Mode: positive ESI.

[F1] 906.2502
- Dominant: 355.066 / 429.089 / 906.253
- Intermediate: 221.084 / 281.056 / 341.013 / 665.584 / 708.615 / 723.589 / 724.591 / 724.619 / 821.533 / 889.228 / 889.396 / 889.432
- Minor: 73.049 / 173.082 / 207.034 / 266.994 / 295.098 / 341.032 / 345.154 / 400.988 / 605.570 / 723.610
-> Likely siloxane background ion. Retention 13.8 min.

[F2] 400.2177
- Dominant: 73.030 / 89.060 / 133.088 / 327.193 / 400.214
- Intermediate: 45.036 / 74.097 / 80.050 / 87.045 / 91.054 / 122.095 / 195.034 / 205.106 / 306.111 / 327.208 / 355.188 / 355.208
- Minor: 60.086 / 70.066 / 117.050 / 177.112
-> Tentative composition C16H34NO10+. Retention 13.2 min.

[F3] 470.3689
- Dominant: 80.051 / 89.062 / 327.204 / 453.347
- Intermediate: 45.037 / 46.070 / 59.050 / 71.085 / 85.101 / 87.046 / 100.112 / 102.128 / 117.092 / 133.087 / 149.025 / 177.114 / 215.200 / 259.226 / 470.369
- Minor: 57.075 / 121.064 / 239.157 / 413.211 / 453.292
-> By mass alone: 117.092 C6H13O2+, 85.101 C6H13+, 80.051 C5H6N+. Retention 13.5 min.

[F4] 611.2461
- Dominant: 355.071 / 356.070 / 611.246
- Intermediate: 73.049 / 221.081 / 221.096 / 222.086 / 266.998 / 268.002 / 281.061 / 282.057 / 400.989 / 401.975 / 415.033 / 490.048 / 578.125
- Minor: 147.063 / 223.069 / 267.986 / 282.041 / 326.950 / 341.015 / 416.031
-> Likely siloxane background ion. Retention 14.0 min.

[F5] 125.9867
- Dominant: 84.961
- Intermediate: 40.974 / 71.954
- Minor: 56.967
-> Likely inorganic or metal-containing ion. A better scan would help confirm this. Retention 14.1 min.

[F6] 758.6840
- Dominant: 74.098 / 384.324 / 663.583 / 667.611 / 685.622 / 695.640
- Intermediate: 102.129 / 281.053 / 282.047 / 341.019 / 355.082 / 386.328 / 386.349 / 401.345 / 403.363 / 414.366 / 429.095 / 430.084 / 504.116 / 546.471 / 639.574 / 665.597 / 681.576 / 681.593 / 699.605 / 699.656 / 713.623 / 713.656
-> Neutral losses: C2H7N to 713.623. By mass alone: 102.129 C6H16N+, 74.098 C4H12N+. Retention 13.2 min.

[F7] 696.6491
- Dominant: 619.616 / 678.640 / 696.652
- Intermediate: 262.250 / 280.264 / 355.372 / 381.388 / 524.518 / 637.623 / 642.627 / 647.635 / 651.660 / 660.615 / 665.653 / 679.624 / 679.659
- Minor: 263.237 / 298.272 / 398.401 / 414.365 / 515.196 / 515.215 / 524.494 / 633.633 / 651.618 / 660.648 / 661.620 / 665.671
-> Neutral losses: H2O to 678.640. Probably Cer 43:1;O4, C43H85NO5, as [M+H]+. Retention 13.3 min.

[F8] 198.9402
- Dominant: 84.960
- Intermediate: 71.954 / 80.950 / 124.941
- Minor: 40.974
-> Likely inorganic or metal-containing ion. Retention 14.1 min.

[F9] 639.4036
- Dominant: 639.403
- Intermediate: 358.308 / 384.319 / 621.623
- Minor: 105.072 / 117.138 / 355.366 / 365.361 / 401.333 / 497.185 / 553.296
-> Tentative composition C33H60NaO10+. This ion alone may not settle the call. Retention 14.0 min.

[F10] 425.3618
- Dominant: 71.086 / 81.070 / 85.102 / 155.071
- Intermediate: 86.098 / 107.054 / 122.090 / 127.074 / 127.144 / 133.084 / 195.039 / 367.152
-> [M+H]+ of C26H48O4; a weak lead is DINCH, CC(C)CCCCCCOC(=O)C1CCCCC1C(=O)OCCCCCCC(C)C or something close to it. Class: Fatty Acyls. Retention 13.5 min.
Candidates for C26H48O4 [M+H]+, with the chance of each: DINCH, CC(C)CCCCCCOC(=O)C1CCCCC1C(=O)OCCCCCCC(C)C, p=43% | bis(5-methyloctyl) cyclohexane-1,2-dicarboxylate, CCCC(C)CCCCOC(=O)C1CCCCC1C(=O)OCCCCC(C)CCC, p=5% | CCCOC(=O)C1CCCCC1C(=O)OCCCCCCCCCCCCC(C)C, p=5% | CC(C)CCCCCCCOC(=O)C1CCCCC1C(=O)OCCCCCC(C)C, p=4% | 2-O-(7-methyloctyl) 1-O-nonyl cyclohexane-1,2-dicarboxylate, CCCCCCCCCOC(=O)C1CCCCC1C(=O)OCCCCCCC(C)C, p=4% | not listed, p=39%

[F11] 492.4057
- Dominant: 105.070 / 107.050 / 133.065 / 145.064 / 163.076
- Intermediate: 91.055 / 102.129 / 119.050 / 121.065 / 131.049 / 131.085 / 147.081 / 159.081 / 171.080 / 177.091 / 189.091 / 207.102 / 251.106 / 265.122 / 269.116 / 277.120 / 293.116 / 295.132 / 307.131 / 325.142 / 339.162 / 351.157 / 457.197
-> By mass alone: 105.070 C8H9+, 91.055 C7H7+. Ranked ion formulas (unconfirmed): C30H54NO4+ (81% of fragment height). If right, neutral C30H53NO4, [M+H]+. Retention 13.2 min.

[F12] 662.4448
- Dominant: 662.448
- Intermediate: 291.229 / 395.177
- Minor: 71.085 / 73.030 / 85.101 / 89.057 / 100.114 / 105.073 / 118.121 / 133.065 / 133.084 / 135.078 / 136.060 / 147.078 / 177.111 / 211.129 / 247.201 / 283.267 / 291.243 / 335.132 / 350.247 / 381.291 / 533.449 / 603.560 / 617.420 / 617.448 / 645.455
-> Neutral losses: CH3NO to 617.420. By mass alone: 85.101 C6H13+, 73.030 C3H5O2+, 71.085 C5H11+. Retention 13.9 min.

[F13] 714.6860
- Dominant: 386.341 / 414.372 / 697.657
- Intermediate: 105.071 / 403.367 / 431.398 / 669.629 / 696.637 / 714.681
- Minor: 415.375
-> Neutral losses: NH3 to 697.657, C2H7N to 669.629. C46H88N3O2+; most likely C46H84N2O2 as [M+NH4]+. No structure assigned. Retention 13.1 min.
Candidates for C46H84N2O2 [M+NH4]+, with the chance of each: CCCCCCCCCCCCCCCCCCCC(=O)NCc1cccc(CNC(=O)CCCCCCCCCCCCCCCCC)c1 (in silico), p=16% | not listed, p=84%

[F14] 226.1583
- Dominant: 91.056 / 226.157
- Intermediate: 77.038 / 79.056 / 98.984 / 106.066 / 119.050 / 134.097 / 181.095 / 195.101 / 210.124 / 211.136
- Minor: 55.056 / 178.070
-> Tentative composition C16H20N+. Retention 13.3 min.

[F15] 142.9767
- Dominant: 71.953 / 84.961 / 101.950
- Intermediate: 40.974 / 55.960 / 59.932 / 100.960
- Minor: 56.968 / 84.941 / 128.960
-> Likely inorganic or metal-containing ion. Retention 14.1 min.

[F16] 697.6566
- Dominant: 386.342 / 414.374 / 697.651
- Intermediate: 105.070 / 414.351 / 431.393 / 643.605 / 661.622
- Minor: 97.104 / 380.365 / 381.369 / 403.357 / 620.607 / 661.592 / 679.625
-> Ranked ion formulas (unconfirmed): C46H85N2O2+ (79% of fragment height). Retention 13.1 min.

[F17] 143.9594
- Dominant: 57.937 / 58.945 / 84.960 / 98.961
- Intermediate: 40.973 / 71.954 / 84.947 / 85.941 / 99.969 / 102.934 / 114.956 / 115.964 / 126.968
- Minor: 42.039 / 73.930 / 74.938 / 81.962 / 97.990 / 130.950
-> Likely inorganic or metal-containing ion. Retention 14.1 min.

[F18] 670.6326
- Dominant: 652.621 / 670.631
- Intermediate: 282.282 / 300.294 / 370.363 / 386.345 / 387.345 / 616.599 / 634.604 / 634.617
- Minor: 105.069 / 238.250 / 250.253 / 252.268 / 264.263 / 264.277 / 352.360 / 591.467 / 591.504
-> Neutral losses: H2O to 652.621. C41H84NO5+; most likely C41H83NO5 as [M+H]+. No structure assigned. Class: Sphingolipids. A better scan would help confirm this. Retention 13.0 min.

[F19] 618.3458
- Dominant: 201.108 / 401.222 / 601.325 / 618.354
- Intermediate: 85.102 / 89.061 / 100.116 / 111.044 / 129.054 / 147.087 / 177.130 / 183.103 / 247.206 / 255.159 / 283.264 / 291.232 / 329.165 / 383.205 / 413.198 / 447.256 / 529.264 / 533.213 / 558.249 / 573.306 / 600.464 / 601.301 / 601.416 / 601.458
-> By mass alone: 89.061 C4H9O2+, 85.102 C6H13+. Retention 13.4 min.

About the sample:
Source given for the study: unidentified soil organisms
Acquired on: TripleTOF 5600
Material: soil
Method: positive mode, TripleTOF 5600
Title: Nitrogen deposition soil samples
